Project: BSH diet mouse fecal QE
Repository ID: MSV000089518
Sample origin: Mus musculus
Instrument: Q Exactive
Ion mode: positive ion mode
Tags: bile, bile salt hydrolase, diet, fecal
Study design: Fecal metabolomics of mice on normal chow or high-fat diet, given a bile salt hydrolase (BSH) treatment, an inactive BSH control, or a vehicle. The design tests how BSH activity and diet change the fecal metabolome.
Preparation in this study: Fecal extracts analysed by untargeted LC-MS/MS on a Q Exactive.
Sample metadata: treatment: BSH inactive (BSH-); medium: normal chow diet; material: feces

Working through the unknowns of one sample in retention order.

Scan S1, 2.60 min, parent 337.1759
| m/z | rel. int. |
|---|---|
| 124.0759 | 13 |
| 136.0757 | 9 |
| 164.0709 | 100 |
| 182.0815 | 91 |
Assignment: Tentative composition C17H25N2O5+. This ion alone may not settle the call. Estimated probability 0.87.
Annotated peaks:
182.0815 = C9H12NO3+
164.0709 = C9H10NO2+
136.0757 = C8H10NO+
124.0759 = C7H10NO+

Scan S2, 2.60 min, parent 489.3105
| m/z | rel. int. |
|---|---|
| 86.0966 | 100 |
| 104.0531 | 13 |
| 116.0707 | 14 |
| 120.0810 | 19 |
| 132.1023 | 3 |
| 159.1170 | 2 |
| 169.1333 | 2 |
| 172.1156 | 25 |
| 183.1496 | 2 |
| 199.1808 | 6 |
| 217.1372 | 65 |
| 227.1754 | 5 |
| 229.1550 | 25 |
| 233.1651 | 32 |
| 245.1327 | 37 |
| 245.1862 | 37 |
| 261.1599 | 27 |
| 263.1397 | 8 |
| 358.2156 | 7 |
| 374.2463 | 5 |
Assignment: Fragments with one fitting formula: 120.0810 C8H10N+, 116.0707 C5H10NO2+, 86.0966 C5H12N+. Often a marker: 120.0810 (phenylalanine immonium), 86.0966 (leucine or isoleucine immonium); isomers are possible.

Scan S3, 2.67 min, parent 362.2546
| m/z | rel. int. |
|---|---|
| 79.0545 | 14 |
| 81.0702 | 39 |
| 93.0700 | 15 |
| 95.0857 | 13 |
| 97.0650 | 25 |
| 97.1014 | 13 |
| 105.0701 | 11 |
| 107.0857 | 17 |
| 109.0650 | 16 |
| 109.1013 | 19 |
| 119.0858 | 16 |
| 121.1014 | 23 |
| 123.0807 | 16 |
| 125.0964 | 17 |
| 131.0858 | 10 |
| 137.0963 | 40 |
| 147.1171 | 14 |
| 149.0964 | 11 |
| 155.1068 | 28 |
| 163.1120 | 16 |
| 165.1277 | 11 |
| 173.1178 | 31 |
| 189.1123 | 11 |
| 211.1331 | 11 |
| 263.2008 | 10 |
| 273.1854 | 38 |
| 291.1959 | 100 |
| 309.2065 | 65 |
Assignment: Tentatively delta14-9-PhytoF, CCC(O)C=CC(O)C1CC(O)C(CCCCCCCC(=O)O)O1 or a related isomer (C18H32O6, [M+NH4]+). Estimated probability 0.59.
Annotated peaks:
309.2065 = C18H29O4+ (loss of 2 H2O + NH3)
291.1959 = C18H27O3+ (loss of H9NO3)
273.1854 = C18H25O2+ (loss of H11NO4)
263.2008 = C17H27O2+ (loss of CH9NO4)
189.1123 = C9H17O4+
173.1178 = C9H17O3+
165.1277 = C11H17O+
163.1120 = C11H15O+
155.1068 = C9H15O2+
149.0964 = C10H13O+
147.1171 = C11H15+
137.0963 = C9H13O+
131.0858 = C10H11+
125.0964 = C8H13O+
123.0807 = C8H11O+
121.1014 = C9H13+
119.0858 = C9H11+
109.1013 = C8H13+
109.0650 = C7H9O+
107.0857 = C8H11+
105.0701 = C8H9+
97.1014 = C7H13+
97.0650 = C6H9O+
95.0857 = C7H11+
93.0700 = C7H9+
81.0702 = C6H9+
79.0545 = C6H7+
Chance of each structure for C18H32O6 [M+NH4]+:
delta14-10-PhytoF, CCC(O)C=CC1OC(C(O)CCCCCCCC(=O)O)CC1O: 0.13
delta14-9-PhytoF, CCC(O)C=CC(O)C1CC(O)C(CCCCCCCC(=O)O)O1: 0.09
delta10-13-PhytoF, CCC1OC(C(O)C=CC(O)CCCCCCCC(=O)O)CC1O: 0.04
FA 18:2+4O, CCC(O)C1CC(O)C(C=CC(O)CCCCCCCC(=O)O)O1: 0.04
not listed: 0.70

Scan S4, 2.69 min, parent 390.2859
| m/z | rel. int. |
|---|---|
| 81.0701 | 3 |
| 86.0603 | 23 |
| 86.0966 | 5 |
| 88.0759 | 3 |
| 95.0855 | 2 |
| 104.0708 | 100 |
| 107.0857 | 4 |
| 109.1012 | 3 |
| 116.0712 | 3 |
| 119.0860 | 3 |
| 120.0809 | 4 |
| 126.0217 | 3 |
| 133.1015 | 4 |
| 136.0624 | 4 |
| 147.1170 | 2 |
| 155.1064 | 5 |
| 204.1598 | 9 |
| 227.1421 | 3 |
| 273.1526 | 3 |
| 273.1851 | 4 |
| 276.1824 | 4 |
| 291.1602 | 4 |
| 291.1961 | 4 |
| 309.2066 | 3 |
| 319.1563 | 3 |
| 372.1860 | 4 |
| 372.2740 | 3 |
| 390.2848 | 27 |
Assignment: Tentative composition C20H40NO6+. A better scan would help confirm this. Estimated probability 0.78.
Annotated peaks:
390.2848 = C20H40NO6+ (precursor)
291.1961 = C18H27O3+ (loss of C2H13NO3)
204.1598 = C10H22NO3+
155.1064 = C9H15O2+
107.0857 = C8H11+
104.0708 = C4H10NO2+
86.0966 = C5H12N+
86.0603 = C4H8NO+

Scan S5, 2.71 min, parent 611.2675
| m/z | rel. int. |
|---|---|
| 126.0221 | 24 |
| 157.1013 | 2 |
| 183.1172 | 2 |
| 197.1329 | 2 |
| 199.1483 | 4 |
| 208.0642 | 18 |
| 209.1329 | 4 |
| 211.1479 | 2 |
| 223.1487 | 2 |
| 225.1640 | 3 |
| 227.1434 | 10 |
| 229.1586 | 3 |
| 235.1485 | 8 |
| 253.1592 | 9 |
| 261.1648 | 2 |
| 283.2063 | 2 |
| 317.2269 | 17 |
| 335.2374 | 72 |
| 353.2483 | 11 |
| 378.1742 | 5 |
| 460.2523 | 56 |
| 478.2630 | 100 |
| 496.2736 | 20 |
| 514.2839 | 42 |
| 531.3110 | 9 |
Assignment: Likely formula C26H43NO10S2 ([M+NH4]+, ion C26H47N2O10S2+). Estimated probability 0.83.
Annotated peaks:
531.3110 = C26H47N2O7S+ (loss of SO3)
514.2839 = C26H44NO7S+ (loss of H3NO3S)
227.1434 = C16H19O+
208.0642 = C7H14NO4S+
199.1483 = C15H19+
126.0221 = C2H8NO3S+
Chance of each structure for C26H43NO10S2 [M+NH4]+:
CC(CCC(=O)NCCS(=O)(=O)O)C1CCC2C3C(=O)CC4CC(OS(=O)(=O)O)CCC4(C)C3CC(O)C12C (in silico): 0.06
CC(CCC(=O)NCCS(=O)(=O)O)C1CCC2C3C(OS(=O)(=O)O)CC4CC(=O)CCC4(C)C3CC(O)C12C (in silico): 0.04
not listed: 0.90

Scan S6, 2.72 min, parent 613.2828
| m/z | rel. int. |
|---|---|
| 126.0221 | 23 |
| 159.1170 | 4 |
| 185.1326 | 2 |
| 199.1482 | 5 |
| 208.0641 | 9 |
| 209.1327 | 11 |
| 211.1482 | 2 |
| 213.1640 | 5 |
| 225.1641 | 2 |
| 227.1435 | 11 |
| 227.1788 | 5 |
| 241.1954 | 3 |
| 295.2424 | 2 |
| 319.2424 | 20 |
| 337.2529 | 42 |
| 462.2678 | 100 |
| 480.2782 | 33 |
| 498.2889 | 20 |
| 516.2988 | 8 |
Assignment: The ion is C26H49N2O10S2+.

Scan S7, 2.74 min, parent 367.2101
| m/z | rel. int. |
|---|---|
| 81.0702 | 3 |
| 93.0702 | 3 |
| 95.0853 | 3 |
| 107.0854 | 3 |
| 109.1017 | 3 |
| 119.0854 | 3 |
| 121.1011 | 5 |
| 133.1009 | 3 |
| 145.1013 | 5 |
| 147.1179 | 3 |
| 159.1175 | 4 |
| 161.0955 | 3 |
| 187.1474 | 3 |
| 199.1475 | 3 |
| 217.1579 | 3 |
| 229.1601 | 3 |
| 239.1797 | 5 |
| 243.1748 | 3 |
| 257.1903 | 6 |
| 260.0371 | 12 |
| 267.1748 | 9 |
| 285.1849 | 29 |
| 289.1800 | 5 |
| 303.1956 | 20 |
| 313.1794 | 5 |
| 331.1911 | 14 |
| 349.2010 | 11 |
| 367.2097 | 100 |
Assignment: The ion is C18H32NaO6+. This ion alone may not settle the call.

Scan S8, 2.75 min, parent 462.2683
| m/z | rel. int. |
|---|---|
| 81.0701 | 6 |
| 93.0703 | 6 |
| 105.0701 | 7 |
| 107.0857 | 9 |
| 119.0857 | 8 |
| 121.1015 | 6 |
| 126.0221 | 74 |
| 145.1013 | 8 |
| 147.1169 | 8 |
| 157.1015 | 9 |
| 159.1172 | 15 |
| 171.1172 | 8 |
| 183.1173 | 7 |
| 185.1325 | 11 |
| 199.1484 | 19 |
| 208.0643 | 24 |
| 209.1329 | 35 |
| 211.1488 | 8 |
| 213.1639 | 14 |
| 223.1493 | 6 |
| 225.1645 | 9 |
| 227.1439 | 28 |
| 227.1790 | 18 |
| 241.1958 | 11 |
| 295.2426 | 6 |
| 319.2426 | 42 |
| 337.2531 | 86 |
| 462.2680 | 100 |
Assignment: Tentative composition C26H40NO4S+. May be an in-source fragment. Estimated probability 0.64.
Annotated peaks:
462.2680 = C26H40NO4S+ (precursor)
337.2531 = C24H33O+
319.2426 = C24H31+
295.2426 = C22H31+
241.1958 = C18H25+
227.1790 = C17H23+
227.1439 = C16H19O+
225.1645 = C17H21+
223.1493 = C17H19+
213.1639 = C16H21+
211.1488 = C16H19+
209.1329 = C16H17+
208.0643 = C7H14NO4S+
199.1484 = C15H19+
185.1325 = C14H17+
183.1173 = C14H15+
171.1172 = C13H15+
159.1172 = C12H15+
157.1015 = C12H13+
147.1169 = C11H15+
145.1013 = C11H13+
126.0221 = C2H8NO3S+
121.1015 = C9H13+
119.0857 = C9H11+
107.0857 = C8H11+
105.0701 = C8H9+
93.0703 = C7H9+
81.0701 = C6H9+

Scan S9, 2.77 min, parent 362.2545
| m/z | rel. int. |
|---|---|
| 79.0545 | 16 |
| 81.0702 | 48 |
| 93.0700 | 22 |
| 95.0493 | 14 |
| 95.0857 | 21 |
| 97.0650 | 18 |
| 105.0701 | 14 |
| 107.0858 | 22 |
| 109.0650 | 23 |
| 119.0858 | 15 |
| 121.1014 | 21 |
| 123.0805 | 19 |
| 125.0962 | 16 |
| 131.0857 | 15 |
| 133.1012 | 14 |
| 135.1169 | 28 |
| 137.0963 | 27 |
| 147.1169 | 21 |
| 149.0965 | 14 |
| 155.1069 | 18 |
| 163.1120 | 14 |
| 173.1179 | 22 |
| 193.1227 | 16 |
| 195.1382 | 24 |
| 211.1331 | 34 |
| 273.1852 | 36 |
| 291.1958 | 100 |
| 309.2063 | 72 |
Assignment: Tentatively delta14-9-PhytoF, CCC(O)C=CC(O)C1CC(O)C(CCCCCCCC(=O)O)O1 or a related isomer (C18H32O6, [M+NH4]+). Estimated probability 0.59.
Annotated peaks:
309.2063 = C18H29O4+ (loss of 2 H2O + NH3)
291.1958 = C18H27O3+ (loss of H9NO3)
273.1852 = C18H25O2+ (loss of H11NO4)
195.1382 = C12H19O2+
193.1227 = C12H17O2+
173.1179 = C9H17O3+
163.1120 = C11H15O+
155.1069 = C9H15O2+
149.0965 = C10H13O+
147.1169 = C11H15+
137.0963 = C9H13O+
135.1169 = C10H15+
133.1012 = C10H13+
131.0857 = C10H11+
125.0962 = C8H13O+
123.0805 = C8H11O+
121.1014 = C9H13+
119.0858 = C9H11+
109.0650 = C7H9O+
107.0858 = C8H11+
105.0701 = C8H9+
97.0650 = C6H9O+
95.0857 = C7H11+
95.0493 = C6H7O+
93.0700 = C7H9+
81.0702 = C6H9+
79.0545 = C6H7+
Chance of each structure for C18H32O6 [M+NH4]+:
delta14-10-PhytoF, CCC(O)C=CC1OC(C(O)CCCCCCCC(=O)O)CC1O: 0.13
delta14-9-PhytoF, CCC(O)C=CC(O)C1CC(O)C(CCCCCCCC(=O)O)O1: 0.09
delta10-13-PhytoF, CCC1OC(C(O)C=CC(O)CCCCCCCC(=O)O)CC1O: 0.04
FA 18:2+4O, CCC(O)C1CC(O)C(C=CC(O)CCCCCCCC(=O)O)O1: 0.04
not listed: 0.70

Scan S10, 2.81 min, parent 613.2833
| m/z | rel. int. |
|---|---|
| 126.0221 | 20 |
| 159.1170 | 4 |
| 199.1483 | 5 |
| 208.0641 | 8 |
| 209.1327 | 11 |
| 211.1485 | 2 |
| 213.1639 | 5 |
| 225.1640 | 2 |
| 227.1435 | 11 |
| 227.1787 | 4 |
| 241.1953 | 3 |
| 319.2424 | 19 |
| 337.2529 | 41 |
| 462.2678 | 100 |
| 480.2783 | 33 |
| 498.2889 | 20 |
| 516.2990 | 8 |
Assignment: The ion is C26H49N2O10S2+.

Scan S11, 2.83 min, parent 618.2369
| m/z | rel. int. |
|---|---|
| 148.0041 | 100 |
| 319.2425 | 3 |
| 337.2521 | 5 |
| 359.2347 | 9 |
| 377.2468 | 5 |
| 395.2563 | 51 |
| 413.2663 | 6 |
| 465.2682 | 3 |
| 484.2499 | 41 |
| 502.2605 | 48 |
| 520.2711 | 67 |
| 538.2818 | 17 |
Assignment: Tentatively 3-Sulfocholyltaurine, CC(CCC(=O)NCCS(=O)(=O)O)C1CCC2C3C(O)CC4CC(OS(=O)(=O)O)CCC4(C)C3CC(O)C12C or a related isomer (C26H45NO10S2, [M+Na]+). Class: Steroids and steroid derivatives. Estimated probability 0.52.
Annotated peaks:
538.2818 = C26H45NNaO7S+ (loss of SO3)
520.2711 = C26H43NNaO6S+ (loss of H2O4S)
502.2605 = C25H42O8S+•
484.2499 = C25H40O7S+•
413.2663 = C24H38NaO4+
337.2521 = C24H33O+
Chance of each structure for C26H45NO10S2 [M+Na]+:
3-Sulfocholyltaurine, CC(CCC(=O)NCCS(=O)(=O)O)C1CCC2C3C(O)CC4CC(OS(=O)(=O)O)CCC4(C)C3CC(O)C12C: 0.14
CC(CCC(=O)NCCS(=O)(=O)O)C1CCC2C3C(OS(=O)(=O)O)CC4CC(O)CCC4(C)C3CC(O)C12C: 0.09
CC(CCC(=O)NCCS(=O)(=O)O)C1CCC2C3C(OS(=O)(=O)O)C(O)C4CC(O)CCC4(C)C3CCC12C: 0.07
not listed: 0.70

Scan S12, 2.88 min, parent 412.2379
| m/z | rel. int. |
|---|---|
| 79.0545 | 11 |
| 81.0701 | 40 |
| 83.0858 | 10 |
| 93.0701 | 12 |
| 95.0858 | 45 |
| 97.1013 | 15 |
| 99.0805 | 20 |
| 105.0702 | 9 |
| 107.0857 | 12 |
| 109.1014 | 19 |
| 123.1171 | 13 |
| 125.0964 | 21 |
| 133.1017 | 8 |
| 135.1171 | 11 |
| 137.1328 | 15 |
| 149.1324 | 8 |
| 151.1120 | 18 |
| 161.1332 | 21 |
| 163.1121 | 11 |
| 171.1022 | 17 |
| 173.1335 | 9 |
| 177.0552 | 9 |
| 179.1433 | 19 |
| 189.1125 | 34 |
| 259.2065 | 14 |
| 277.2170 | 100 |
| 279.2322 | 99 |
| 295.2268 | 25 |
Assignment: Tentative composition C18H38NO7S+. Estimated probability 0.72.
Annotated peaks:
189.1125 = C9H17O4+
179.1433 = C12H19O+
177.0552 = C10H9O3+
173.1335 = C13H17+
171.1022 = C9H15O3+
163.1121 = C11H15O+
161.1332 = C12H17+
151.1120 = C10H15O+
149.1324 = C11H17+
137.1328 = C10H17+
135.1171 = C10H15+
133.1017 = C10H13+
125.0964 = C8H13O+
123.1171 = C9H15+
109.1014 = C8H13+
107.0857 = C8H11+
105.0702 = C8H9+
99.0805 = C6H11O+
97.1013 = C7H13+
95.0858 = C7H11+
93.0701 = C7H9+
83.0858 = C6H11+
81.0701 = C6H9+
79.0545 = C6H7+

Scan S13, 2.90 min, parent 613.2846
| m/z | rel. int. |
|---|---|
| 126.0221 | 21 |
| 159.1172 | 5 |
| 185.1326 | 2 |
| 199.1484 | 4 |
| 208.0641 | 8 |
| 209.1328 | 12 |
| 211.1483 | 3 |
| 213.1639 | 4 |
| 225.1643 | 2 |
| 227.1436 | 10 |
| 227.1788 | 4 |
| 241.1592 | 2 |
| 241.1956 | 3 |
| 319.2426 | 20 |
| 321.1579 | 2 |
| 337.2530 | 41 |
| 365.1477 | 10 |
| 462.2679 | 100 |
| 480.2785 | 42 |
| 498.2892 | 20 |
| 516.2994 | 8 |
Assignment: The ion is C26H49N2O10S2+.

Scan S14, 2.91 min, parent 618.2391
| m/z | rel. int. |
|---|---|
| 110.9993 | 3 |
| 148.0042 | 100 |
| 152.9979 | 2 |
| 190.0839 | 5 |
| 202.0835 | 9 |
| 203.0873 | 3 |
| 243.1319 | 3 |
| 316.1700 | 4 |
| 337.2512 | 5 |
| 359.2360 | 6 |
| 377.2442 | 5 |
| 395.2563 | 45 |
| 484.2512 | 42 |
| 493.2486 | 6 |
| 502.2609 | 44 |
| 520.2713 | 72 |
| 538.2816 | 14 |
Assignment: Tentatively 3-Sulfocholyltaurine, CC(CCC(=O)NCCS(=O)(=O)O)C1CCC2C3C(O)CC4CC(OS(=O)(=O)O)CCC4(C)C3CC(O)C12C or a related isomer (C26H45NO10S2, [M+Na]+). Class: Steroids and steroid derivatives. Estimated probability 0.51.
Annotated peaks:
538.2816 = C26H45NNaO7S+ (loss of SO3)
520.2713 = C26H43NNaO6S+ (loss of H2O4S)
502.2609 = C25H42O8S+•
493.2486 = C23H41O9S+
484.2512 = C22H39NNaO9+
337.2512 = C22H34NaO+
316.1700 = C22H22NO+
202.0835 = C10H13NNaO2+
190.0839 = C9H13NNaO2+
148.0042 = C2H7NNaO3S+
Chance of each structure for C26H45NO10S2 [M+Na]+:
3-Sulfocholyltaurine, CC(CCC(=O)NCCS(=O)(=O)O)C1CCC2C3C(O)CC4CC(OS(=O)(=O)O)CCC4(C)C3CC(O)C12C: 0.14
CC(CCC(=O)NCCS(=O)(=O)O)C1CCC2C3C(OS(=O)(=O)O)CC4CC(O)CCC4(C)C3CC(O)C12C: 0.09
CC(CCC(=O)NCCS(=O)(=O)O)C1CCC2C3C(OS(=O)(=O)O)C(O)C4CC(O)CCC4(C)C3CCC12C: 0.07
not listed: 0.70

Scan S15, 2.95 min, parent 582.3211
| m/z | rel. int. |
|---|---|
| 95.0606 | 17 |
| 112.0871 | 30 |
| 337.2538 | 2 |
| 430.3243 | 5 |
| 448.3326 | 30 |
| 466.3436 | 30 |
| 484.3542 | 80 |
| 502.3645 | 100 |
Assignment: Losses from the precursor: SO3 to 502.3645. Fragments with one fitting formula: 112.0871 C5H10N3+, 95.0606 C5H7N2+.

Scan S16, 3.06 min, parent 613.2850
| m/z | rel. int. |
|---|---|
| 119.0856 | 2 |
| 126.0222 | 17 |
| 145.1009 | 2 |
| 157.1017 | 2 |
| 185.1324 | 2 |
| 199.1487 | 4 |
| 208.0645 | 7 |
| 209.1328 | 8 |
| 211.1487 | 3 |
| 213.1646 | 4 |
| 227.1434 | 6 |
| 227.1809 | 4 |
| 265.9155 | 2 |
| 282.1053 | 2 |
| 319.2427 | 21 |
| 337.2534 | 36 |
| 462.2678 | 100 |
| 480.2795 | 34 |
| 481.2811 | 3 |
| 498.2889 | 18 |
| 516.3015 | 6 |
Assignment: The ion is C26H49N2O10S2+.

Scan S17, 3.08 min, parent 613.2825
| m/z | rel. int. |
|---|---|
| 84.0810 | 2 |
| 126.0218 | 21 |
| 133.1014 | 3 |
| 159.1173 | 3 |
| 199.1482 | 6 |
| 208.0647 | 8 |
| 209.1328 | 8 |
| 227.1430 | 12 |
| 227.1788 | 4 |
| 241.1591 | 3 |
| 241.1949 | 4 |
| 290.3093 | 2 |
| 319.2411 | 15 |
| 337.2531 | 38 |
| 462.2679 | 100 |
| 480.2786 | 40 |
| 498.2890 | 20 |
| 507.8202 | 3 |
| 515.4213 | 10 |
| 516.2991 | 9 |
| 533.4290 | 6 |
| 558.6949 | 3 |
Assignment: The ion is C26H49N2O10S2+.

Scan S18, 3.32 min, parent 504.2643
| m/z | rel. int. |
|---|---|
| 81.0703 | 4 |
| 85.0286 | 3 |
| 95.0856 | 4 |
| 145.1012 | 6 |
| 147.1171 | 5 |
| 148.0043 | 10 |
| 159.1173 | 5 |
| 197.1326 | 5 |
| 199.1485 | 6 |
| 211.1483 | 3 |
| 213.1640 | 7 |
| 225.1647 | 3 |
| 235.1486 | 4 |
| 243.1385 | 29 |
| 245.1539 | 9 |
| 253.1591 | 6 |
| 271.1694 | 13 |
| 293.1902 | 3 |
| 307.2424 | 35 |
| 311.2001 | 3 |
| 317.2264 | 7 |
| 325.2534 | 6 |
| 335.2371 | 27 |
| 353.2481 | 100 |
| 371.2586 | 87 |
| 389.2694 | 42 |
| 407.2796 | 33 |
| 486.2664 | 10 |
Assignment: Tentative composition C24H42NO8S+. A better scan would help confirm this.

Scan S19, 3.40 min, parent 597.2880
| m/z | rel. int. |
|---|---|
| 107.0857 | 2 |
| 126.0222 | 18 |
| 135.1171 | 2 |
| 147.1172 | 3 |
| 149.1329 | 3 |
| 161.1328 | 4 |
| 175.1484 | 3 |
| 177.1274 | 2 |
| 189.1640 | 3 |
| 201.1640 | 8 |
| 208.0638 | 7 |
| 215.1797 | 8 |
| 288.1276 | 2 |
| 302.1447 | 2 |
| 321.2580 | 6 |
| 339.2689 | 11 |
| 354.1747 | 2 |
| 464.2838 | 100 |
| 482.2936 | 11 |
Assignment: The ion is C26H49N2O9S2+.
